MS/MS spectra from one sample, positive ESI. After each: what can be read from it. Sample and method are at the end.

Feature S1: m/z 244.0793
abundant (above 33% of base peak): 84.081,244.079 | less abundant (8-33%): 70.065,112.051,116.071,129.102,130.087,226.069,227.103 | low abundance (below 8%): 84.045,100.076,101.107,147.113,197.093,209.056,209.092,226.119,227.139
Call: C8H15NNaO6+; most likely C8H15NO6 as [M+Na]+. No structure assigned. RT = 0.3 min.
Candidates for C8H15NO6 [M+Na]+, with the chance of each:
  0.25 N-acetylglucosamine, CC(=O)NC1C(O)OC(CO)C(O)C1O
  0.14 CN(C=O)C1C(O)OC(CO)C(O)C1O
  0.09 N-Acetyl-D-Mannosamine, CC(=O)NC(C=O)C(O)C(O)C(O)CO
  0.52 none of these
Annotated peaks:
  m/z 244.079 precursor
  m/z 226.069 C8H13NNaO5+
  m/z 130.087 C6H12NO2+
  m/z 116.071 C5H10NO2+
  m/z 100.076 C5H10NO+
  m/z 84.081 C5H10N+
  m/z 84.045 C4H6NO+
  m/z 70.065 C4H8N+

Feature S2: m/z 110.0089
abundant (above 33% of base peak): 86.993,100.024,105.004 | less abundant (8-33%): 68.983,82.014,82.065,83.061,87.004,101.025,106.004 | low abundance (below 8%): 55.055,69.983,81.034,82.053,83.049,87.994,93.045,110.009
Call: Probably not a sample metabolite as such: magnesium adduct ion, MgC3H4NO2+. RT = 0.2 min

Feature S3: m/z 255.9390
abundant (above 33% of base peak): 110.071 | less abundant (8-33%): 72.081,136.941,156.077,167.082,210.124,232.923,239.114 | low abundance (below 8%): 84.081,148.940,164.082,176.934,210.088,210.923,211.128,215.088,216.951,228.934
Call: Likely inorganic or metal-containing ion. This scan alone may not settle the call. RT = 0.2 min

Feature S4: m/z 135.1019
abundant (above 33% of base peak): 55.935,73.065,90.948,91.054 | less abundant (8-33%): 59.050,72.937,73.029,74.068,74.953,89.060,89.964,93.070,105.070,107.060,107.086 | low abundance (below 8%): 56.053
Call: C6H15O3+; most likely C6H14O3 as [M+H]+. No structure assigned. RT = 0.1 min

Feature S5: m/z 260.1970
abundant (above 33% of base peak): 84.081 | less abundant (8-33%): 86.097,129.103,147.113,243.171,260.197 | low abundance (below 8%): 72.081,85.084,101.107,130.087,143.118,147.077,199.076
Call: Tentatively H-Lys-Leu-OH, CC(C)CC(NC(=O)C(N)CCCCN)C(=O)O or a related isomer (C12H25N3O3, [M+H]+). Likely class: Carboxylic acids and derivatives. RT = 0.3 min.
Candidates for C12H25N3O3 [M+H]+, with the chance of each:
  0.57 H-Lys-Leu-OH, CC(C)CC(NC(=O)C(N)CCCCN)C(=O)O
  0.04 Lysyl-Isoleucine, CCC(C)C(NC(=O)C(N)CCCCN)C(=O)O
  0.39 none of these
Annotated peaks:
  m/z 260.197 precursor
  m/z 243.171 C12H23N2O3+
  m/z 147.113 C6H15N2O2+
  m/z 147.077 C5H11N2O3+
  m/z 143.118 C7H15N2O+
  m/z 130.087 C6H12NO2+
  m/z 129.103 C6H13N2O+
  m/z 101.107 C5H13N2+
  m/z 86.097 C5H12N+
  m/z 84.081 C5H10N+
  m/z 72.081 C4H10N+

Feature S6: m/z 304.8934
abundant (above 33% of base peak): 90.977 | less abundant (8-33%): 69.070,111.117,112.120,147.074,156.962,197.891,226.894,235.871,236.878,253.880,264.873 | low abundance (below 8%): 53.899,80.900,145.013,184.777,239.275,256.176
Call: Likely inorganic or metal-containing ion. RT = 0.1 min

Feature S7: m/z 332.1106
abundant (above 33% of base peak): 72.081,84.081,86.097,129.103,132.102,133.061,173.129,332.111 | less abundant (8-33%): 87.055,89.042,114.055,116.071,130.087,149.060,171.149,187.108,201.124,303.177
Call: Ion formula probably C15H19NNaO6+. This ion alone may not settle the call. RT = 0.4 min.
Annotated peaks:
  m/z 332.111 precursor
  m/z 149.060 C9H9O2+
  m/z 132.102 C6H14NO2+
  m/z 130.087 C6H12NO2+
  m/z 116.071 C5H10NO2+
  m/z 114.055 C5H8NO2+
  m/z 86.097 C5H12N+
  m/z 84.081 C5H10N+
  m/z 72.081 C4H10N+

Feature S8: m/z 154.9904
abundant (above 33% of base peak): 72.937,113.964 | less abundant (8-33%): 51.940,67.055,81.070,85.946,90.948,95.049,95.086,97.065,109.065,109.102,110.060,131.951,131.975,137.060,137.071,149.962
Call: Probably not a sample metabolite as such: iron adduct ion, FeC4H7N2O+. RT = 0.1 min

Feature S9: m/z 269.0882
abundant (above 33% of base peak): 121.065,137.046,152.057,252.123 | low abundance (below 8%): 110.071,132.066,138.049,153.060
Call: [M+H]+ of C10H12N4O5; best candidate, uncertain: Inosine, O=c1nc[nH]c2c1ncn2C1OC(CO)C(O)C1O. Likely class: Purine nucleosides. RT = 0.4 min.
Candidates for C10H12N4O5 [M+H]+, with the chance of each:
  0.58 Inosine, O=c1nc[nH]c2c1ncn2C1OC(CO)C(O)C1O
  0.15 Allopurinol riboside, OCC1OC(n2ncc3c(O)ncnc32)C(O)C1O
  0.27 none of these
Annotated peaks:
  m/z 137.046 C5H5N4O+
  m/z 132.066 C5H10NO3+
  m/z 121.065 C8H9O+
  m/z 110.071 C5H8N3+

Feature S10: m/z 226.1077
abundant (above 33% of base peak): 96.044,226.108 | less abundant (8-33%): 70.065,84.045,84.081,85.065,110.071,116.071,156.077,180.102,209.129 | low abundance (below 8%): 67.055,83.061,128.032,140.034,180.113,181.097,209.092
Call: C11H16NO4+; most likely C11H15NO4 as [M+H]+. No structure assigned. RT = 0.3 min.
Annotated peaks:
  m/z 226.108 precursor
  m/z 180.102 C10H14NO2+
  m/z 140.034 C6H6NO3+
  m/z 116.071 C5H10NO2+
  m/z 96.044 C5H6NO+
  m/z 85.065 C5H9O+
  m/z 84.081 C5H10N+
  m/z 84.045 C4H6NO+
  m/z 70.065 C4H8N+
  m/z 67.055 C5H7+

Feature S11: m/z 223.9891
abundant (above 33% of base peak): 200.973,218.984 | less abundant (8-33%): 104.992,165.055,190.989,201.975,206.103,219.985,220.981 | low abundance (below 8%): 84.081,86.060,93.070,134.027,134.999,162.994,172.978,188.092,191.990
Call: Likely metal adduct ion. RT = 0.2 min

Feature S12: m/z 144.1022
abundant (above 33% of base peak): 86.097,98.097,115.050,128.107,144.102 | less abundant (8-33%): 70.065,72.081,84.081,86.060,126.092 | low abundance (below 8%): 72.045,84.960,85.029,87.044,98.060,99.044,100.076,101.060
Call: Composition C7H14NO2+; not identified further. This scan alone may not settle the call. RT = 0.3 min

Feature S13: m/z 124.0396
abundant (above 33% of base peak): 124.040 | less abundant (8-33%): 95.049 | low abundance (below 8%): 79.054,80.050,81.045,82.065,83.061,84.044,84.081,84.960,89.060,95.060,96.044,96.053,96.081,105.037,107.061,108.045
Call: Composition C6H6NO2+; not identified further. RT = 0.3 min

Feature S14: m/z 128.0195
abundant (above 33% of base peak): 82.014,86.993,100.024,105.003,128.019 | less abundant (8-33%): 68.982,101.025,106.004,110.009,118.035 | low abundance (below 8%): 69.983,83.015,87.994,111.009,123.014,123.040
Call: Probably not a sample metabolite as such: magnesium adduct ion, MgC3H6NO3+. RT = 0.2 min

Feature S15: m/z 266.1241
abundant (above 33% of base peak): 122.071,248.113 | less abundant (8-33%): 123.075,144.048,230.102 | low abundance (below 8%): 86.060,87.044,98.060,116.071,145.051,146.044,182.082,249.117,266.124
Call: Composition C10H20NO7+; not identified further. RT = 0.3 min

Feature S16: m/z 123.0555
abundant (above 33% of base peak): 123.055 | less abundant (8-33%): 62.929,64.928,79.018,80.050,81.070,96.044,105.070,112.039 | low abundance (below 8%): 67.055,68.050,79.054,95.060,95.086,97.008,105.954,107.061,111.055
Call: C6H7N2O+; most likely C6H6N2O as [M+H]+. No structure assigned. RT = 0.1 min

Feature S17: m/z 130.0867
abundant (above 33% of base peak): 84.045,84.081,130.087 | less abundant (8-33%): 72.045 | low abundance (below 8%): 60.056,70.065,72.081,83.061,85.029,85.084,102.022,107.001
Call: [M+H]+ of C6H11NO2; best candidate, uncertain: Pipecolic acid, O=C(O)C1CCCCN1. RT = 0.2 min.
Candidates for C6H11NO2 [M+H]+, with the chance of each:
  0.67 Pipecolic acid, O=C(O)C1CCCCN1
  0.33 none of these
Annotated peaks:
  m/z 130.087 precursor
  m/z 85.029 C4H5O2+
  m/z 84.081 C5H10N+
  m/z 84.045 C4H6NO+
  m/z 72.081 C4H10N+
  m/z 72.045 C3H6NO+
  m/z 70.065 C4H8N+

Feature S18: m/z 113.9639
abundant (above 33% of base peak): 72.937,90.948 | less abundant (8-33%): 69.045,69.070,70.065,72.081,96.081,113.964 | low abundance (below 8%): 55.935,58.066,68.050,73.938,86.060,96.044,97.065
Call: Probably not a sample metabolite as such: iron adduct ion, FeC2H4NO+. RT = 0.1 min

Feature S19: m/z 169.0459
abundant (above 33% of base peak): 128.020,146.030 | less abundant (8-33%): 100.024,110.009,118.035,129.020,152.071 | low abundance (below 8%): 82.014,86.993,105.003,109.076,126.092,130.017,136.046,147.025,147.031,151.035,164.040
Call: Probably not a sample metabolite as such: magnesium adduct ion, MgC5H9N2O3+. RT = 0.2 min

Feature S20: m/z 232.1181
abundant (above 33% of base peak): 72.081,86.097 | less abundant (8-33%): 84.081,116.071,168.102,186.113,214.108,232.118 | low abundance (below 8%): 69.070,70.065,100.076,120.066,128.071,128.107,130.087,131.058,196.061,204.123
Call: Composition C10H18NO5+; not identified further. This scan alone may not settle the call. RT = 0.3 min.
Annotated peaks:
  m/z 232.118 precursor
  m/z 214.108 C10H16NO4+
  m/z 204.123 C9H18NO4+
  m/z 186.113 C9H16NO3+
  m/z 168.102 C9H14NO2+
  m/z 130.087 C6H12NO2+
  m/z 128.107 C7H14NO+
  m/z 128.071 C6H10NO2+
  m/z 120.066 C4H10NO3+
  m/z 116.071 C5H10NO2+
  m/z 100.076 C5H10NO+
  m/z 86.097 C5H12N+
  m/z 84.081 C5H10N+
  m/z 72.081 C4H10N+
  m/z 70.065 C4H8N+
  m/z 69.070 C5H9+

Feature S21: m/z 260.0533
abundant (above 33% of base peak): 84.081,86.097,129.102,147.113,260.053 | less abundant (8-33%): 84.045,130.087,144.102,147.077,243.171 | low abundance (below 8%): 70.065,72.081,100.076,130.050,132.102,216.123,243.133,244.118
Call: Ion formula probably C6H15NO8P+. This scan alone may not settle the call. RT = 0.3 min.
Annotated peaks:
  m/z 260.053 precursor
  m/z 130.087 C6H12NO2+
  m/z 130.050 C5H8NO3+
  m/z 100.076 C5H10NO+
  m/z 86.097 C5H12N+
  m/z 84.081 C5H10N+
  m/z 84.045 C4H6NO+
  m/z 72.081 C4H10N+
  m/z 70.065 C4H8N+

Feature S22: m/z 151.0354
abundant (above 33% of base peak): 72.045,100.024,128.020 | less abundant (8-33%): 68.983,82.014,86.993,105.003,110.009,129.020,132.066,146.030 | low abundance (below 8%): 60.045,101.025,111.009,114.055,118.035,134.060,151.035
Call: Probably not a sample metabolite as such: magnesium adduct ion, MgC5H7N2O2+. This scan alone may not settle the call. RT = 0.2 min

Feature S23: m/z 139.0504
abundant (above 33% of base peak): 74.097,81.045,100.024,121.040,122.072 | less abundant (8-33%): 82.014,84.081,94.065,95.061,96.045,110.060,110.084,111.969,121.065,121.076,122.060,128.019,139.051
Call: C6H7N2O2+; most likely C6H6N2O2 as [M+H]+. No structure assigned. RT = 0.2 min

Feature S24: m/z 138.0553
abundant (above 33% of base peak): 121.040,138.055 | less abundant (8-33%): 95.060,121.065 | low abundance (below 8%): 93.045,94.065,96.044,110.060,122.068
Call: Ion formula probably C7H8NO2+. Possibly formed in the source. RT = 0.3 min

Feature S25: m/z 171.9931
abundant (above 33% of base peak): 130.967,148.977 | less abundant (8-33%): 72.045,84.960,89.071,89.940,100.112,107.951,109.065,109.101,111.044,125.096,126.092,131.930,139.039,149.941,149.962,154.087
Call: Probably not a sample metabolite as such: iron adduct ion, FeC4H8N2O2+. This scan alone may not settle the call. RT = 0.2 min

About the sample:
Source: Homo sapiens
Acquired on: Q Exactive
Study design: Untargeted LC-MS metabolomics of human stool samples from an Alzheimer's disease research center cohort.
Sample: material: stool
Data set: U19 Stanford ADRC Samples
Tags: metabolomics, stool samples
